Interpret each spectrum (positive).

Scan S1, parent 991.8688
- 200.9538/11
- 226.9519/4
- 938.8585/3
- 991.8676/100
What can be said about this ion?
Likely siloxane background ion. This scan alone may not settle the call. Retention 15.0 min.

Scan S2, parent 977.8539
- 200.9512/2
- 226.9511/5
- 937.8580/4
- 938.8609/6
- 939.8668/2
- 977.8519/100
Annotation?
Likely siloxane background ion. This scan alone may not settle the call. Retention 14.4 min.

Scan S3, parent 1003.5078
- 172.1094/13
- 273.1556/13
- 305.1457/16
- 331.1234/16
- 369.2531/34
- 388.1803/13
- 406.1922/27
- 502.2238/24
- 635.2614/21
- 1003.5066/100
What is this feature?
Unassigned. Retention 9.8 min.

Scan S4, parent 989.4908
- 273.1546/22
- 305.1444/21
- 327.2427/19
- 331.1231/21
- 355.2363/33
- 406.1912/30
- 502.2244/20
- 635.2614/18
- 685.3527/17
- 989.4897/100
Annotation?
Unassigned. Retention 9.3 min.

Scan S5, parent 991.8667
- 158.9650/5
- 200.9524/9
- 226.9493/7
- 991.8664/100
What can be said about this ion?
Likely siloxane background ion. This scan alone may not settle the call. Retention 14.8 min.

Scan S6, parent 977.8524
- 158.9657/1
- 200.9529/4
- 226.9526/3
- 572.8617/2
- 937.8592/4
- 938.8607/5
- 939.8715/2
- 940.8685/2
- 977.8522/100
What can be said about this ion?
Likely siloxane background ion. This scan alone may not settle the call. Retention 14.3 min.

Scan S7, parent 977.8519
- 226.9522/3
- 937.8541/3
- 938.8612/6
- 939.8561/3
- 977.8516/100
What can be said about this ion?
Likely siloxane background ion. This scan alone may not settle the call. Retention 13.2 min.

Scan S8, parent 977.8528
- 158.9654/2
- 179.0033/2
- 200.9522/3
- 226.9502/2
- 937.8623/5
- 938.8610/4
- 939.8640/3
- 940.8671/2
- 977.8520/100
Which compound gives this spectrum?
Likely siloxane background ion. This scan alone may not settle the call. Retention 15.0 min.

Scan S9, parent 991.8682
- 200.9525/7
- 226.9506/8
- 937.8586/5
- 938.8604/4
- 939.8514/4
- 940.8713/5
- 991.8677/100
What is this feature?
Likely siloxane background ion. This scan alone may not settle the call. Retention 14.9 min.

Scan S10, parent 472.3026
- 397.2697/10 C24H38NaO3+ (loss of C2H5NO2)
- 398.2745/4
- 454.2906/13 C26H41NNaO4+ (loss of H2O)
- 455.2946/5
- 472.3018/100 C26H43NNaO5+ precursor
Which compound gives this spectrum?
[M+Na]+ of C26H43NO5; best candidate, uncertain: glycodeoxycholic acid, CC(CCC(=O)NCC(=O)O)C1CCC2C3CCC4CC(O)CCC4(C)C3CC(O)C12C. Class: Steroids and steroid derivatives. Retention 10.8 min.
Structure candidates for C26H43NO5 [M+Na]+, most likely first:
- glycodeoxycholic acid, CC(CCC(=O)NCC(=O)O)C1CCC2C3CCC4CC(O)CCC4(C)C3CC(O)C12C 68%
- Glycoursodeoxycholic acid, CC(CCC(=O)NCC(=O)O)C1CCC2C3C(O)CC4CC(O)CCC4(C)C3CCC12C 4%
- Glycohyodeoxycholic acid, CC(CCC(=O)NCC(=O)O)C1CCC2C3CC(O)C4CC(O)CCC4(C)C3CCC12C 4%
- other 24%

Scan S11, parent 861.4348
- 158.9661/4
- 298.2346/4 C15H33NNaO3+
- 833.4421/4 C42H62N6NaO10+ (loss of CO)
- 843.4233/10 C43H60N6NaO10+ (loss of H2O)
- 844.4244/6
- 861.4331/100 C43H62N6NaO11+ precursor
Identity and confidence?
[M+Na]+ of C43H62N6O11; probably Arylomycin A4, CC(C)CCCCCCCCCC(=O)N(C)C(CO)C(=O)NC(C)C(=O)NCC(=O)N(C)C1C(=O)NC(C)C(=O)NC(C(=O)O)Cc2ccc(O)c(c2)-c2cc1ccc2O or a near isomer. Class: Carboxylic acids and derivatives. This ion alone may not settle the call. Retention 11.0 min.

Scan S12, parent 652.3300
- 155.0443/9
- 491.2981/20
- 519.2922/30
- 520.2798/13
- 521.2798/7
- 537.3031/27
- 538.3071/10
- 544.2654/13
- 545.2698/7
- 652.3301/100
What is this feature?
Ranked ion formulas (unconfirmed): C33H50NO12+ (96% of fragment height); C40H46NO7+ (96% of fragment height). Retention 11.2 min.

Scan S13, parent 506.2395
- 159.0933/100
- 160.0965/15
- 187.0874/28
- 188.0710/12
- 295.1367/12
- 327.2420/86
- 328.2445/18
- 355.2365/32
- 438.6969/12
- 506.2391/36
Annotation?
Ranked ion formulas (unconfirmed): C27H37KN3O4+ (81% of fragment height). Top candidate: [M+K]+ of C27H37N3O4. If C27H37KN3O4+: peaks explained: 355.2365 C22H31N2O2+, 295.1367 C19H19O3+, 159.0933 C10H11N2+. Retention 9.3 min.

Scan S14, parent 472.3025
- 397.2701/11 C24H38NaO3+ (loss of C2H5NO2)
- 398.2729/4
- 399.2797/1
- 454.2906/12 C26H41NNaO4+ (loss of H2O)
- 455.2957/4
- 456.3004/1
- 472.3022/100 C26H43NNaO5+ precursor
Identity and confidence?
[M+Na]+ of C26H43NO5; best candidate, uncertain: glycodeoxycholic acid, CC(CCC(=O)NCC(=O)O)C1CCC2C3CCC4CC(O)CCC4(C)C3CC(O)C12C. Class: Steroids and steroid derivatives. Retention 10.7 min.
Structure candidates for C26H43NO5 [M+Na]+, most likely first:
- glycodeoxycholic acid, CC(CCC(=O)NCC(=O)O)C1CCC2C3CCC4CC(O)CCC4(C)C3CC(O)C12C 68%
- Glycoursodeoxycholic acid, CC(CCC(=O)NCC(=O)O)C1CCC2C3C(O)CC4CC(O)CCC4(C)C3CCC12C 4%
- Glycohyodeoxycholic acid, CC(CCC(=O)NCC(=O)O)C1CCC2C3CC(O)C4CC(O)CCC4(C)C3CCC12C 4%
- other 24%

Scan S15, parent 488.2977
- 395.2537/1 C24H36NaO3+ (loss of C2H7NO3)
- 413.2651/10 C24H38NaO4+ (loss of C2H5NO2)
- 414.2680/3
- 415.2740/1
- 430.2920/1
- 431.2954/1
- 452.2770/1
- 470.2861/11 C26H41NNaO5+ (loss of H2O)
- 471.2880/4
- 488.2967/100 C26H43NNaO6+ precursor
What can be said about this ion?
[M+Na]+ of C26H43NO6; probably glycocholic acid, CC(CCC(=O)NCC(=O)O)C1CCC2C3C(O)CC4CC(O)CCC4(C)C3CC(O)C12C or a near isomer. Class: Steroids and steroid derivatives. Retention 9.9 min.
Structure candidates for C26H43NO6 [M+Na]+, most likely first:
- glycocholic acid, CC(CCC(=O)NCC(=O)O)C1CCC2C3C(O)CC4CC(O)CCC4(C)C3CC(O)C12C 39%
- CC(CCC(=O)NCC(=O)O)C1CCC2C3CC(O)C4CC(O)CCC4(C)C3CC(O)C12C 11%
- CC(CCC(=O)NCC(=O)O)C1CCC2C3(O)CCC4CC(O)CCC4(C)C3CC(O)C12C 5%
- other 45%

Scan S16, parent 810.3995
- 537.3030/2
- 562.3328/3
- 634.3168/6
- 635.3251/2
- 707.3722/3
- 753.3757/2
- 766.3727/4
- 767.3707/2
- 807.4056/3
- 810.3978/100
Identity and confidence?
Unknown. Retention 11.1 min.

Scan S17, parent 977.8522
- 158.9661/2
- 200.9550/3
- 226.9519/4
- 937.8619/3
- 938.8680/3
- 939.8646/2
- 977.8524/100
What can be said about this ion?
Likely siloxane background ion. This scan alone may not settle the call. Retention 14.0 min.

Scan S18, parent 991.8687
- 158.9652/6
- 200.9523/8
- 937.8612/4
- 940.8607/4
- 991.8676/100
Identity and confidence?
Likely siloxane background ion. This scan alone may not settle the call. Retention 14.4 min.

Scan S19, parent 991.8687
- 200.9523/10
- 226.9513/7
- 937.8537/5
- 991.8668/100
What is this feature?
Likely siloxane background ion. This scan alone may not settle the call. Retention 14.7 min.

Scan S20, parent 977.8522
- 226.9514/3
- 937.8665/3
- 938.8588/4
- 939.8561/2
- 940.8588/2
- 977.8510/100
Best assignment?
Likely siloxane background ion. This scan alone may not settle the call. Retention 14.1 min.

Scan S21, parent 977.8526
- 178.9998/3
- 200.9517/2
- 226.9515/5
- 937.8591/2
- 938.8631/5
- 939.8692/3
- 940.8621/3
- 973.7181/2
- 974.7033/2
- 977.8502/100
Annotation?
Likely siloxane background ion. This scan alone may not settle the call. Retention 15.1 min.

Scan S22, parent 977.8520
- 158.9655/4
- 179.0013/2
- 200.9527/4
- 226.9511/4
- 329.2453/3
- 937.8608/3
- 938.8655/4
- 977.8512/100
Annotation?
Likely siloxane background ion. This scan alone may not settle the call. Retention 13.3 min.

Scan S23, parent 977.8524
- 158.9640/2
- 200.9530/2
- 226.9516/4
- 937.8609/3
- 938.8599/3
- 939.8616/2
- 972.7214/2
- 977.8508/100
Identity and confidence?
Likely siloxane background ion. This scan alone may not settle the call. Retention 13.4 min.

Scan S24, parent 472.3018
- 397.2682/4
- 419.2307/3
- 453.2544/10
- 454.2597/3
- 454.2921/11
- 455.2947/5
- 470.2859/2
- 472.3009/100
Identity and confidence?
[M+Na]+ of C26H43NO5; probably glycodeoxycholic acid, CC(CCC(=O)NCC(=O)O)C1CCC2C3CCC4CC(O)CCC4(C)C3CC(O)C12C or a near isomer. Retention 10.6 min.

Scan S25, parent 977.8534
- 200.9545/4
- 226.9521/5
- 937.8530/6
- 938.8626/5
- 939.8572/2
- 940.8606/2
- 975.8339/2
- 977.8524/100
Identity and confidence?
Likely siloxane background ion. This scan alone may not settle the call. Retention 14.1 min.

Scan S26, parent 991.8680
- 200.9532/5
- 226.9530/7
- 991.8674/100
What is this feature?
Likely siloxane background ion. This scan alone may not settle the call. Retention 15.1 min.

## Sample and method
Species: Streptomyces
Mass spectrometer: Bruker maXis ESI Quadrupole TOF
Extract: methanol, solid phase extraction
Material: agar culture extract
Medium: YPM agar
Tags: Streptomyces, Insect-associated
